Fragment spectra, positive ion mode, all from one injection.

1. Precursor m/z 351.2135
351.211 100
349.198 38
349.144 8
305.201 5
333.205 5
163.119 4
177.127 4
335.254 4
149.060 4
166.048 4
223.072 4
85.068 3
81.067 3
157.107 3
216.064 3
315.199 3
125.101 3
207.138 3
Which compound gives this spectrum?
Best ion formula, uncertain: C18H32NaO5+. This ion alone may not settle the call. Retention time: 261 s.

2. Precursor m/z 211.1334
211.132 100 precursor
193.123 31 C12H17O2+ (H2O lost)
149.062 19
105.037 10
175.111 9 C12H15O+ (2 H2O lost)
95.053 8
147.117 4 C11H15+ (CH2O2 + H2O lost)
91.057 4
105.071 4 C8H9+
157.101 4 C12H13+ (3 H2O lost)
165.130 3
150.069 3
194.133 3
83.085 3 C6H11+
81.030 3
111.075 3
95.087 3 C7H11+
200.088 2
What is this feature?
Best ion formula, uncertain: C12H19O3+. Estimated probability 0.80. Retention time: 262 s.

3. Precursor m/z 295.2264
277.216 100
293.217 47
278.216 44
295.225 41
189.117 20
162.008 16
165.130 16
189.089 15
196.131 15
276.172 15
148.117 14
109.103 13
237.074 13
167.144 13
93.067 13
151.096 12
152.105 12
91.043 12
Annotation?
Best ion formula, uncertain: C18H31O3+. Much of the strong signal is not assigned to this ion. Retention time: 263 s.

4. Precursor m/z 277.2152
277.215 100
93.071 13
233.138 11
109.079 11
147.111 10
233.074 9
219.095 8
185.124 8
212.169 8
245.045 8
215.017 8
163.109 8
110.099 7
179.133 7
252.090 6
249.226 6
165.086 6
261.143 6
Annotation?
Best ion formula, uncertain: C18H29O2+. A better scan would help confirm this. Retention time: 263 s.

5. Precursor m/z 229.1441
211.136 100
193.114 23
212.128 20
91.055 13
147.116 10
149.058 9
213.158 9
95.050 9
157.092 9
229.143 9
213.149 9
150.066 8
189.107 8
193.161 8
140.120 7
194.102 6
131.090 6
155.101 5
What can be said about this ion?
Best ion formula, uncertain: C12H21O4+. A better scan would help confirm this. Retention time: 263 s.

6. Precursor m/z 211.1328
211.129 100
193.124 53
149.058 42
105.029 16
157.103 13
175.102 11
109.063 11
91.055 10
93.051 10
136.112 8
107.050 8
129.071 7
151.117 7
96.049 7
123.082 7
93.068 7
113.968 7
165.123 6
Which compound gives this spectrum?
Mass differences fit H2O to 193.124, 3 H2O to 157.103. Small ions: 123.082 C8H11O+. No confident formula. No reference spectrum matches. Retention time: 264 s.

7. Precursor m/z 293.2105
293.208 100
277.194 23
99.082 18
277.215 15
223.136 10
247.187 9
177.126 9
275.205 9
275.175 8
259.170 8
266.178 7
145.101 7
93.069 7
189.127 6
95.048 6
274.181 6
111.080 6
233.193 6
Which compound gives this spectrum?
Best ion formula, uncertain: C18H29O3+. Retention time: 264 s.

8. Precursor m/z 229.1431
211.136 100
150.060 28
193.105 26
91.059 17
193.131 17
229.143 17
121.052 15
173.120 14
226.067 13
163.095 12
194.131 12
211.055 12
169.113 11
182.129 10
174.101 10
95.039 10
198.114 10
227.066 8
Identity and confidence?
Best ion formula, uncertain: C12H21O4+. A better scan would help confirm this. Retention time: 264 s.

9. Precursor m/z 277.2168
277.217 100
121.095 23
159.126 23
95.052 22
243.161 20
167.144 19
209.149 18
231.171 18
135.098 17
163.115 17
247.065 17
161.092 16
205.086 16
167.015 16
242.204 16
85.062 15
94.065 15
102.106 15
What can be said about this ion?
Best ion formula, uncertain: C18H29O2+. A better scan would help confirm this. Much of the strong signal is not assigned to this ion. Retention time: 264 s.

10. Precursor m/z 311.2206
293.212 100 C18H29O3+ (H2O lost)
294.213 39
275.202 34 C18H27O2+ (2 H2O lost)
223.131 12 C13H19O3+ (C5H12O lost)
107.090 12
291.167 11
207.142 11
291.200 11
125.097 11 C8H13O+
163.113 10 C11H15O+
295.220 10
292.224 9
273.181 9
109.104 9
189.115 9
95.085 9 C7H11+
135.081 8 C9H11O+
177.136 7
What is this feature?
C18H31O4+; most likely C18H30O4 as [M+H]+. No structure assigned. Estimated probability 0.79. Retention time: 265 s.

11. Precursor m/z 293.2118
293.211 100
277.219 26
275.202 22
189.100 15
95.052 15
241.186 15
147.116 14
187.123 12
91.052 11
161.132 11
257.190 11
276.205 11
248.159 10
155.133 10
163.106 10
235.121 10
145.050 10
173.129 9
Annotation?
Best ion formula, uncertain: C18H29O3+. A better scan would help confirm this. Retention time: 266 s.

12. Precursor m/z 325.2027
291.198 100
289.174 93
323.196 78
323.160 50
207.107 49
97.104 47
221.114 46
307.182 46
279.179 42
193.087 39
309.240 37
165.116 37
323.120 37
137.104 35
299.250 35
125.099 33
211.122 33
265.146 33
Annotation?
No confident formula. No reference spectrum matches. Retention time: 266 s.

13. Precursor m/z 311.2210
311.224 100 precursor
293.210 99 C18H29O3+ (H2O lost)
294.212 26
163.112 24 C11H15O+
275.205 17
91.052 14 C7H7+
139.109 13
223.142 13
276.200 11
309.212 11
99.083 11
97.059 10
195.132 9
207.129 9
247.206 9 C17H27O+ (CH2O2 + H2O lost)
295.216 9
189.110 8
165.120 8
Which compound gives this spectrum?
Best ion formula, uncertain: C18H31O4+. Estimated probability 0.85. Retention time: 267 s.

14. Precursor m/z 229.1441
211.135 100 C12H19O3+ (H2O lost)
193.121 23 C12H17O2+ (2 H2O lost)
184.081 10
154.092 9
147.104 9
169.112 8
155.075 8
193.084 7
151.147 6 C11H19+ (CH2O4 lost)
211.065 6
213.107 6
157.099 6
175.111 6 C12H15O+ (3 H2O lost)
123.080 6 C8H11O+
95.048 6 C6H7O+
193.153 6
212.163 6
111.085 5
Annotation?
Best ion formula, uncertain: C12H21O4+. A better scan would help confirm this. Estimated probability 0.79. Retention time: 267 s.

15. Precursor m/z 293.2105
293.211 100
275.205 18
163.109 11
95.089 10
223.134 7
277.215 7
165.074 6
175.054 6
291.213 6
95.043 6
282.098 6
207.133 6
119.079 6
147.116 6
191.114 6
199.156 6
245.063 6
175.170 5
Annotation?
Composition C18H29O3+; not identified further. A better scan would help confirm this. Retention time: 267 s.

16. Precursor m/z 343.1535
163.076 100 C10H11O2+
105.037 35
305.173 14
209.117 13 C12H17O3+
325.210 12
341.203 12
164.076 11
133.102 10 C10H13+
155.110 10
109.097 10
227.126 10 C12H19O4+
123.083 10
153.083 9
322.134 9
245.102 9
229.077 9
277.186 8
99.086 8
Best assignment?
Tentatively Di(propylene glycol) dibenzoate, CC(COCC(C)OC(=O)c1ccccc1)OC(=O)c1ccccc1 or a related isomer (C20H22O5, [M+H]+). Estimated probability 0.61. Retention time: 267 s.
Ranked candidates for C20H22O5 [M+H]+: Di(propylene glycol) dibenzoate, CC(COCC(C)OC(=O)c1ccccc1)OC(=O)c1ccccc1 (43%); 2-(2-benzoyloxypropoxy)propyl benzoate, CC(COC(=O)c1ccccc1)OCC(C)OC(=O)c1ccccc1 (6%); 3-(3-benzoyloxypropoxy)propyl benzoate, O=C(OCCCOCCCOC(=O)c1ccccc1)c1ccccc1 (6%); other (45%)

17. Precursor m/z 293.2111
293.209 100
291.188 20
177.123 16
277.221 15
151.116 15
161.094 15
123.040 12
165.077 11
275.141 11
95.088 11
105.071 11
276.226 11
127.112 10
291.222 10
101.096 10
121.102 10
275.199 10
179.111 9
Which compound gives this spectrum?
Best ion formula, uncertain: C18H29O3+. Retention time: 268 s.

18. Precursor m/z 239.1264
163.075 100 C10H11O2+ (C3H8O2 lost)
99.084 26
164.081 22
221.120 14
105.033 10 C7H5O+
194.097 10
125.098 10
181.047 10 C9H9O4+ (C4H10 lost)
193.116 10
106.043 9
117.083 9
200.086 9
198.102 8
235.092 8
105.063 7
198.152 7
181.091 6
222.114 5
What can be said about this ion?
Best ion formula, uncertain: C13H19O4+. Estimated probability 0.68. Retention time: 268 s.
Ranked candidates for C13H18O4 [M+H]+: 1-(2-hydroxypropoxy)propan-2-yl benzoate, CC(O)COCC(C)OC(=O)c1ccccc1 (14%); other (86%)

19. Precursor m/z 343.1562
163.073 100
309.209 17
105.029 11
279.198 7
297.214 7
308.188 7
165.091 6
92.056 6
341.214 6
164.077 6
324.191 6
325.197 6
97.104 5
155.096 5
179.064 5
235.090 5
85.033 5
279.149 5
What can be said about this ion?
Best ion formula, uncertain: C20H23O5+. Much of the strong signal is not assigned to this ion. Retention time: 269 s.

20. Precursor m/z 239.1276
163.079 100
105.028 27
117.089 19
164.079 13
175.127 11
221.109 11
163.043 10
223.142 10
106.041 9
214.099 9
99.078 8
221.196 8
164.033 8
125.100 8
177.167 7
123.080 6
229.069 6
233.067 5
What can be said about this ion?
Composition C13H19O4+; not identified further. A better scan would help confirm this. Much of the strong signal is not assigned to this ion. Retention time: 270 s.

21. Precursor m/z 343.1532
163.077 100 C10H11O2+
341.188 27
325.200 9
105.034 8 C7H5O+
109.104 8
164.076 8
163.033 7
209.120 7
167.054 7
311.183 7
327.225 6
183.098 6
167.072 6 C9H11O3+
307.182 6
137.091 6
155.110 6
323.184 5
291.199 5
Best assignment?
[M+H]+ of C20H22O5; best candidate, uncertain: Di(propylene glycol) dibenzoate, CC(COCC(C)OC(=O)c1ccccc1)OC(=O)c1ccccc1. Estimated probability 0.54. Retention time: 270 s.
Ranked candidates for C20H22O5 [M+H]+: Di(propylene glycol) dibenzoate, CC(COCC(C)OC(=O)c1ccccc1)OC(=O)c1ccccc1 (54%); other (46%)

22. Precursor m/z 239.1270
163.075 100 C10H11O2+ (C3H8O2 lost)
105.034 22 C7H5O+
117.079 14
153.077 8
139.118 8
164.058 7
107.081 7
239.129 7 precursor
221.151 7
223.139 6
165.056 6 C9H9O3+ (C4H10O lost)
181.152 6
201.109 6
113.094 5 C7H13O+
164.080 5
213.111 5 C11H17O4+ (C2H2 lost)
135.111 5
222.155 5
What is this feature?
C13H19O4+; most likely C13H18O4 as [M+H]+. No structure assigned. A better scan would help confirm this. Estimated probability 0.93. Retention time: 271 s.
Ranked candidates for C13H18O4 [M+H]+: 1-(2-hydroxypropoxy)propan-2-yl benzoate, CC(O)COCC(C)OC(=O)c1ccccc1 (30%); 3-(3-hydroxypropoxy)propyl benzoate, O=C(OCCCOCCCO)c1ccccc1 (11%); 2-(2-hydroxypropoxy)propyl benzoate, CC(O)COC(C)COC(=O)c1ccccc1 (5%); 1-(1-hydroxypropan-2-yloxy)propan-2-yl benzoate, CC(CO)OCC(C)OC(=O)c1ccccc1 (5%); 2-(1-hydroxypropan-2-yloxy)propyl benzoate, CC(CO)OC(C)COC(=O)c1ccccc1 (3%); other (46%)

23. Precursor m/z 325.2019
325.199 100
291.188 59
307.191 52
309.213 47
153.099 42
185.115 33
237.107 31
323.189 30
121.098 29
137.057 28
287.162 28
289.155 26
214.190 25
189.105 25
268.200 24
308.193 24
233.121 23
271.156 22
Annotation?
Best ion formula, uncertain: C18H29O5+. This ion alone may not settle the call. Much of the strong signal is not assigned to this ion. Retention time: 271 s.

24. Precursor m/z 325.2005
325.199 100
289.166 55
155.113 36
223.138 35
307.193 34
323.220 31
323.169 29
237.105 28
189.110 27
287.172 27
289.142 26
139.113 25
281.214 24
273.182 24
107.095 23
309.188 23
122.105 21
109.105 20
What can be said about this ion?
Best ion formula, uncertain: C18H29O5+. This ion alone may not settle the call. Much of the strong signal is not assigned to this ion. Retention time: 272 s.

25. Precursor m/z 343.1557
163.075 100 C10H11O2+
325.203 17
105.033 15 C7H5O+
341.198 14
172.137 13
164.078 13
277.211 11
324.221 11
278.217 11
163.029 9
298.234 8
289.179 8
183.105 7
296.231 7
171.067 7
227.120 6
165.097 6
179.104 6
What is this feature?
[M+H]+ of C20H22O5; probably Di(propylene glycol) dibenzoate, CC(COCC(C)OC(=O)c1ccccc1)OC(=O)c1ccccc1 or a near isomer. Estimated probability 0.74. Retention time: 273 s.
Ranked candidates for C20H22O5 [M+H]+: Di(propylene glycol) dibenzoate, CC(COCC(C)OC(=O)c1ccccc1)OC(=O)c1ccccc1 (43%); other (57%)

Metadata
Source given for the study: environmental samples
Acquired on: maXis
Setting: semi-arid steppe facility
Method: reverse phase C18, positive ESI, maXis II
Treatment: cadaver decomposition
Material: soil swab near human cadaver
Project: Postmortem interval prediction using metabolomics - Soil samples during body decomposition
